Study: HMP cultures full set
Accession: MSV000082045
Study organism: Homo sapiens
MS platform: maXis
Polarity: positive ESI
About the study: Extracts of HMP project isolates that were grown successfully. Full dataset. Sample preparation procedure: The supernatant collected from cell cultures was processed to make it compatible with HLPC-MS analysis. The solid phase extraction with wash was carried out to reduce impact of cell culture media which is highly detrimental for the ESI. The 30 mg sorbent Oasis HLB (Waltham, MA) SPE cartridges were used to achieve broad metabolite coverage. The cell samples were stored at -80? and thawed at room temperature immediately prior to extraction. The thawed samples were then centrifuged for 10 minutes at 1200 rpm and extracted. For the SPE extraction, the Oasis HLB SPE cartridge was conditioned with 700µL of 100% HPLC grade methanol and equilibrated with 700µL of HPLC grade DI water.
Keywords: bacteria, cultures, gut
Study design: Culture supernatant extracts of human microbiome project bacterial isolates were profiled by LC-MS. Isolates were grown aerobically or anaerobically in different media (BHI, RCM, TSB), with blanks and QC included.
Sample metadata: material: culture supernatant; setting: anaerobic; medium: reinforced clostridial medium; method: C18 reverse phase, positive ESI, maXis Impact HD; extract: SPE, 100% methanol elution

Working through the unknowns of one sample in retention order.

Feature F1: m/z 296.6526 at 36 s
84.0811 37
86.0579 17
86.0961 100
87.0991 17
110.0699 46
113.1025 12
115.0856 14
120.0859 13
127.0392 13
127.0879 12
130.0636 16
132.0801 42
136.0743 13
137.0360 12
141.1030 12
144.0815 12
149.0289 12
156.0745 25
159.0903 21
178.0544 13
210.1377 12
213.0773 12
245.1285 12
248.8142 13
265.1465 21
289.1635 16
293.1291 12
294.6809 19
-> By mass alone: 86.0961 C5H12N+, 84.0811 C5H10N+.

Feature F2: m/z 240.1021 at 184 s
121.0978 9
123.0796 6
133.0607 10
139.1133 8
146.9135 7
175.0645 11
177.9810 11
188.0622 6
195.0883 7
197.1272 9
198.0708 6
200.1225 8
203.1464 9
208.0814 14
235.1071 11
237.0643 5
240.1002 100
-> Ion formula probably C15H14NO2+. Another ion of the same compound would help confirm this.

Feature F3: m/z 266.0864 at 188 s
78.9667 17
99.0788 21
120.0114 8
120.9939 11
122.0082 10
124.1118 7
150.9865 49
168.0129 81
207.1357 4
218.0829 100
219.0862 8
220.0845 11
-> Mass differences fit CH4S to 218.0829.

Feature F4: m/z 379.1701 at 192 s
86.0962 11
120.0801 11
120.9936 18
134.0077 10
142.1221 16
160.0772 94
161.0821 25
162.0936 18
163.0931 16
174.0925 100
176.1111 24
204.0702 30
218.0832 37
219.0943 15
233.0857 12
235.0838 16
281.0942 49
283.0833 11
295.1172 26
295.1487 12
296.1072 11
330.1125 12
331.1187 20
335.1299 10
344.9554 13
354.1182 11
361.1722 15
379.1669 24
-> By mass alone: 120.0801 C8H10N+, 86.0962 C5H12N+.

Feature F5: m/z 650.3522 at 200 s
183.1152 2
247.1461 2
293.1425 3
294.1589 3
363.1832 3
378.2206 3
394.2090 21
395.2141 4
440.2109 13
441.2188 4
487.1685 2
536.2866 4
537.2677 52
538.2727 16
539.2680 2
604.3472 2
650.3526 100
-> Ranked ion formulas (unconfirmed): C34H52NO11+ (score 0.47, explains 86%).

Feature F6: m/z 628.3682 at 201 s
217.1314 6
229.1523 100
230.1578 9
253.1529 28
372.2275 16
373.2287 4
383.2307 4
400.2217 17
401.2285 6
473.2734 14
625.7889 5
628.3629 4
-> Ion formula probably C33H50N5O7+. Confidence 0.51.
Peaks:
  628.3629: precursor
  473.2734: C25H37N4O5+ loss of C8H13NO2
  400.2217: C22H30N3O4+
  372.2275: C21H30N3O3+
  253.1529: C13H21N2O3+

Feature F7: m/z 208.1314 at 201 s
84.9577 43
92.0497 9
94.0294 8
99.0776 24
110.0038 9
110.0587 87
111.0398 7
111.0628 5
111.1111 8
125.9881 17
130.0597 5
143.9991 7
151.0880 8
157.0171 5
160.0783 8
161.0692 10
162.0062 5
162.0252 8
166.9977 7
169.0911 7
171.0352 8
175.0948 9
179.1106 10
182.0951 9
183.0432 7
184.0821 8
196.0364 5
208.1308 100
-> Not annotated.

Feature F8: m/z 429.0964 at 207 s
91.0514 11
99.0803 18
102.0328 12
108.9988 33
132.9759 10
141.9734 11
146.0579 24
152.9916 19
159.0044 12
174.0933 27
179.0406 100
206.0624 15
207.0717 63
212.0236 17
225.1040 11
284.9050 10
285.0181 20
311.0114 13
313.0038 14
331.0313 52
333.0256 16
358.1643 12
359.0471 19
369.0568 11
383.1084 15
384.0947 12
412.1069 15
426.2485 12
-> Ranked ion formulas (unconfirmed): C17H21N2O9S+ (score 0.29, explains 85%).

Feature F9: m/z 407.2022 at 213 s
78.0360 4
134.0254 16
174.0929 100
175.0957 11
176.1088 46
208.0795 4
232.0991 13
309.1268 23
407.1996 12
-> Ranked ion formulas (unconfirmed): C21H31N2O4S+ (score 0.10, explains 84%).

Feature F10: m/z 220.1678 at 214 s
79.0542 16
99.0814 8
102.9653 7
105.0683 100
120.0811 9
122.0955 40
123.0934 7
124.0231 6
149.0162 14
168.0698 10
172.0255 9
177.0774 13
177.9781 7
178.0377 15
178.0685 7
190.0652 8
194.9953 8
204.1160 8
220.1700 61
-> By mass alone: 79.0542 C6H7+.

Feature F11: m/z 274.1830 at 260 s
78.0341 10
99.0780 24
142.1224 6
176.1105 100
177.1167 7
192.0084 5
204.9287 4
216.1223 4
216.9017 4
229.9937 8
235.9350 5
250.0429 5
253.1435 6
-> Ranked ion formulas (unconfirmed): C14H28NO2S+ (score 0.13, explains 34%).
